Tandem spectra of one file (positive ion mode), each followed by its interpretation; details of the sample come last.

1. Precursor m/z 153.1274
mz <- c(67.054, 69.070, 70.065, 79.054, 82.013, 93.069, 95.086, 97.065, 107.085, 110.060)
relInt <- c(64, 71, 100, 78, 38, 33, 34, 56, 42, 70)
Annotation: Precursor loses C2H6O to 107.085, C4H8 to 97.065. Low-mass fragments fit 107.085 C8H11+, 95.086 C7H11+, 79.054 C6H7+, 69.070 C5H9+, 67.054 C5H7+. Formula: undetermined. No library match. It comes off at 24.6 min.

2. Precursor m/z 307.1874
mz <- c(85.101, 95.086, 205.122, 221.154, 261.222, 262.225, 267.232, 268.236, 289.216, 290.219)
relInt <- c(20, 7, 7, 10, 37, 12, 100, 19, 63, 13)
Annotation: Low-mass fragments fit 95.086 C7H11+, 85.101 C6H13+. Formula: undetermined. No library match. It comes off at 24.8 min.

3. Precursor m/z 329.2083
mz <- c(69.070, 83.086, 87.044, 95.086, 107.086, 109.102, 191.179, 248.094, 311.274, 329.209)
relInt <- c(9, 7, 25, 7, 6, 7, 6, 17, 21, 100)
annotation <- c("C5H9+", "C6H11+", "C4H7O2+", "C7H11+", "C8H11+", "C8H13+", NA, NA, NA, "C19H30NaO3+ precursor")
Annotation: Best ion formula, uncertain: C19H30NaO3+. This ion alone may not settle the call. Confidence 0.89. It comes off at 24.8 min.

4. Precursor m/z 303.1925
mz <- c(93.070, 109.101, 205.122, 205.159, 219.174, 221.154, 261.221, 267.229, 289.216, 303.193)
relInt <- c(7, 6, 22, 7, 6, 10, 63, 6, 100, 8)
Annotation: Low-mass fragments fit 109.101 C8H13+, 93.070 C7H9+. Formula: undetermined. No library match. It comes off at 24.8 min.

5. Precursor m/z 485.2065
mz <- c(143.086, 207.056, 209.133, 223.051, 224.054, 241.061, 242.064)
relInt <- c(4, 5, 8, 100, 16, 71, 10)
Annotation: Ranked ion formulas (unconfirmed): C21H33N4O7S+ (94% of fragment height). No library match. It comes off at 24.9 min.

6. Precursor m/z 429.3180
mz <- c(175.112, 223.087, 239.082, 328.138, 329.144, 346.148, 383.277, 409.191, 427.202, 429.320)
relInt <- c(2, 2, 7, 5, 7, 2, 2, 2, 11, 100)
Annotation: Precursor loses C2H6O to 383.277. Formula: undetermined. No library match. It comes off at 24.9 min.

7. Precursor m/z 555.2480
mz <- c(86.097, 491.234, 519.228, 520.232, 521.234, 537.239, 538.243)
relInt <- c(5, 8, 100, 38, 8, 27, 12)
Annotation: Precursor loses H2O to 537.239, 2 H2O to 519.228. Formula: undetermined. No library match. It comes off at 25.1 min.

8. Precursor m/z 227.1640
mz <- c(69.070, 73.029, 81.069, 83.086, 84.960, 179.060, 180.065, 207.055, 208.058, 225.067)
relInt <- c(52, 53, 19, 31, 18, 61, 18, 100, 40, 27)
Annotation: Best ion formula, uncertain: C13H23O3+. Some main peaks are unassigned, so the spectrum may be mixed. It comes off at 25.2 min.

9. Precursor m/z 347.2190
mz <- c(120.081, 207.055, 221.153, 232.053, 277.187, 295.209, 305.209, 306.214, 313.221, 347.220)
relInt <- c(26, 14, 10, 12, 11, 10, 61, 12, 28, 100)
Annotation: Precursor loses C2H2O to 305.209. Low-mass fragments fit 120.081 C8H10N+. Often a marker: 120.081 (phenylalanine immonium); isomers are possible. Formula: undetermined. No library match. It comes off at 25.2 min.

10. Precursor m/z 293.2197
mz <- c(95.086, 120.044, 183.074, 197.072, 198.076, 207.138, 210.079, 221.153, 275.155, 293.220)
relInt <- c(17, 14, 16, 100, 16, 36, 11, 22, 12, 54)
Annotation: Low-mass fragments fit 95.086 C7H11+. Formula: undetermined. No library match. It comes off at 25.3 min.

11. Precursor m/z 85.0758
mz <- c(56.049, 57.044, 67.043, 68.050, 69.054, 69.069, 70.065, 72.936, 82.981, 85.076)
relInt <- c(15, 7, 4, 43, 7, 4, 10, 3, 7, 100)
annotation <- c("C3H6N+", "C2H5N2+", NA, "C4H6N+", NA, NA, NA, NA, NA, "C4H9N2+ precursor")
Annotation: Best ion formula, uncertain: C4H9N2+. The call may need more than this one scan. Confidence 0.84. It comes off at 25.3 min.

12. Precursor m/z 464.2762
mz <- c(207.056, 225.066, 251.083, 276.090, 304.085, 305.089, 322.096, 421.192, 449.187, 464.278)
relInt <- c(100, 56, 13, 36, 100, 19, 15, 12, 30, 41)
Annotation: The ion is C27H39NNaO4+. This ion alone may not settle the call. Some main peaks are unassigned, so the spectrum may be mixed. It comes off at 25.3 min.

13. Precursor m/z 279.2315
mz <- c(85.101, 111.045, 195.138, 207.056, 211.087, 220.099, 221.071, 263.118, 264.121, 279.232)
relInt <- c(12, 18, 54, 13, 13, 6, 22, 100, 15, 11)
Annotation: Likely formula C18H30O2 ([M+H]+, ion C18H31O2+). Some main peaks are unassigned, so the spectrum may be mixed. It comes off at 25.5 min.

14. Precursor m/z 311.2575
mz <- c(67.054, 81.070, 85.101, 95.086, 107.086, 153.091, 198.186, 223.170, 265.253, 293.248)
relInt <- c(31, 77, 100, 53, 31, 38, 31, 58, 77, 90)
annotation <- c("C5H7+", "C6H9+", "C6H13+", "C7H11+", "C8H11+", "C9H13O2+", NA, "C14H23O2+", "C18H33O+", "C19H33O2+")
Annotation: The ion is C19H35O3+. This scan alone may not settle the call. Confidence 0.92. It comes off at 25.5 min.

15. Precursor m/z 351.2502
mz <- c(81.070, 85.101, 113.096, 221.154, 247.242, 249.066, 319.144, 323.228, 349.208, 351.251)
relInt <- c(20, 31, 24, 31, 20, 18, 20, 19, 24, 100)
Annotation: Low-mass fragments fit 85.101 C6H13+, 81.070 C6H9+. Formula: undetermined. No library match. It comes off at 25.5 min.

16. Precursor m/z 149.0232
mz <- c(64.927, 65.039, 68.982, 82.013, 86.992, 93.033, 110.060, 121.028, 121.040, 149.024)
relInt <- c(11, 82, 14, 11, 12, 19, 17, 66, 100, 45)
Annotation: The ion is C8H5O3+. It comes off at 25.6 min.

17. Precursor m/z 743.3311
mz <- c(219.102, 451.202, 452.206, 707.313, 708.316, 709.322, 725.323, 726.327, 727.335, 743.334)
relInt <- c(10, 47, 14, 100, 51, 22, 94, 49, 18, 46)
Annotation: Precursor loses H2O to 725.323, 2 H2O to 707.313. Ranked ion formulas (unconfirmed): C43H48N2NaO8+ (88% of fragment height). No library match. It comes off at 25.7 min.

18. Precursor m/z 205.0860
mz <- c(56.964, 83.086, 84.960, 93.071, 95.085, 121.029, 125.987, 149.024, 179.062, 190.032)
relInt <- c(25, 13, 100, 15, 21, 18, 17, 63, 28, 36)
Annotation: The ion is C12H13O3+. This scan alone may not settle the call. Some main peaks are unassigned, so the spectrum may be mixed. It comes off at 25.7 min.

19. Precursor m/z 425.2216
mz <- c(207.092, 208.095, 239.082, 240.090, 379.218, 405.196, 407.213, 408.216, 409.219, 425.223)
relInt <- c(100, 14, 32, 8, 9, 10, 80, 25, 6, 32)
annotation <- c("C14H11N2+", NA, "C14H11N2O2+", NA, "C27H27N2+", NA, "C28H27N2O+", NA, NA, "C28H29N2O2+ precursor")
Annotation: Best ion formula, uncertain: C28H29N2O2+. Confidence 0.83. It comes off at 25.7 min.

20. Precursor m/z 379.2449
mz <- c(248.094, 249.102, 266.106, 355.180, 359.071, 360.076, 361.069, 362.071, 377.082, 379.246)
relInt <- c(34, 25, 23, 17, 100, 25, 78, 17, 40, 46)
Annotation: The ion is C20H36NaO5+. This ion alone may not settle the call. Some main peaks are unassigned, so the spectrum may be mixed. It comes off at 25.7 min.

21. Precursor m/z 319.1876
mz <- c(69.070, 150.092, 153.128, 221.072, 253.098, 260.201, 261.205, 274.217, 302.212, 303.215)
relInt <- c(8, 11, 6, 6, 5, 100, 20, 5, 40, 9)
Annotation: Low-mass fragments fit 153.128 C10H17O+, 69.070 C5H9+. Formula: undetermined. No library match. It comes off at 25.8 min.

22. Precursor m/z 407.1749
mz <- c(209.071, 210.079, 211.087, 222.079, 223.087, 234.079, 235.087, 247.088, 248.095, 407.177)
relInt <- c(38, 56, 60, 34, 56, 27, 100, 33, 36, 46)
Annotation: Ranked ion formulas (unconfirmed): C19H27N4O4S+ (96% of fragment height). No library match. It comes off at 25.8 min.

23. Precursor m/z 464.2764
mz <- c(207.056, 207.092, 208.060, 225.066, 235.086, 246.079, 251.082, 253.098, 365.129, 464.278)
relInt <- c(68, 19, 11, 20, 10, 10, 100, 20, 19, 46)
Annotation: The ion is C27H39NNaO4+. This ion alone may not settle the call. It comes off at 25.8 min.

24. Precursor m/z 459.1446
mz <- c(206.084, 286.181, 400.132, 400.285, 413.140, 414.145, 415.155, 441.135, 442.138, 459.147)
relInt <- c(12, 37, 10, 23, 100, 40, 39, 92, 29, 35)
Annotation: Precursor loses H2O to 441.135, CO2 to 415.155, CH2O2 to 413.140. Formula: undetermined. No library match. It comes off at 25.9 min.

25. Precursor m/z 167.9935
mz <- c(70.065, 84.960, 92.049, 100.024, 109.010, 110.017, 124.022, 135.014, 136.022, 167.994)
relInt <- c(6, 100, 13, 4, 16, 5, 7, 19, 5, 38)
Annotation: Best ion formula, uncertain: C7H6NS2+. Some main peaks are unassigned, so the spectrum may be mixed. It comes off at 25.9 min.

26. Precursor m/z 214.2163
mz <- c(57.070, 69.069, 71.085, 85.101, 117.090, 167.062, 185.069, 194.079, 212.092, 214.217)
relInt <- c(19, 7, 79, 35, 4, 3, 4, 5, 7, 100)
annotation <- c("C4H9+", "C5H9+", "C5H11+", "C6H13+", NA, NA, NA, NA, NA, "C13H28NO+ precursor")
Annotation: The ion is C13H28NO+. This scan alone may not settle the call. Confidence 0.94. It comes off at 26.0 min.

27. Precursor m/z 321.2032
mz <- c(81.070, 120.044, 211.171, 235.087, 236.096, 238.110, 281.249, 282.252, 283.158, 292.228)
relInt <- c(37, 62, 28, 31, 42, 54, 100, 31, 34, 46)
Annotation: Low-mass fragments fit 81.070 C6H9+. Formula: undetermined. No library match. It comes off at 26.2 min.

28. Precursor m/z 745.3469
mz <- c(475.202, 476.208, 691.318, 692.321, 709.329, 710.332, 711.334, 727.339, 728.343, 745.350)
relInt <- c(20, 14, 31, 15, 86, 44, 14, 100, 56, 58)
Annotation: Precursor loses H2O to 727.339, 2 H2O to 709.329, 3 H2O to 691.318. Formula: undetermined. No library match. It comes off at 26.2 min.

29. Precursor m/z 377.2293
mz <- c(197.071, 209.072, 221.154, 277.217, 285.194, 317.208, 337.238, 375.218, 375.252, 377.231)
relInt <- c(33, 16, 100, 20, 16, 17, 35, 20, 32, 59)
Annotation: Formula: undetermined. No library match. It comes off at 26.3 min.

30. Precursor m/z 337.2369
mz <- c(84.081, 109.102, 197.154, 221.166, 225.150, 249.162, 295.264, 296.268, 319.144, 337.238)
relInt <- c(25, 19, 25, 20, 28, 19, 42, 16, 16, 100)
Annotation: Low-mass fragments fit 109.102 C8H13+, 84.081 C5H10N+. Often a marker: 84.081 (lysine or pipecolate immonium); isomers are possible. Formula: undetermined. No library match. It comes off at 26.3 min.

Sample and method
Organism: Pseudomonas aurantiaca
MS platform: maXis
Preparation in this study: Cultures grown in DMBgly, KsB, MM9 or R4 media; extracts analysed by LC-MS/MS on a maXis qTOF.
Medium: KsB
Strain: PB-St2
Study: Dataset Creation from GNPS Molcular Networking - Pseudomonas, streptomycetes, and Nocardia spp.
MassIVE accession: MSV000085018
